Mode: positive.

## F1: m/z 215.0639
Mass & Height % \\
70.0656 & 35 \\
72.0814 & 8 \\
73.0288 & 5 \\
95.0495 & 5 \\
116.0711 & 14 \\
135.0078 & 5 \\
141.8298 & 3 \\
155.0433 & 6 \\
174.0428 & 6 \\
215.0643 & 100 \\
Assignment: Formula candidates: C6H12N2NaO5+, score 0.20. Neutral losses: C2H4O2 to 155.0433. Low-mass fragments fit 116.0711 C5H10NO2+, 73.0288 C3H5O2+. Eluted at 18 s.

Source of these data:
Species: Homo sapiens
MS platform: Q Exactive
Material: skin swab
Study: Pharm vs Control Skin study
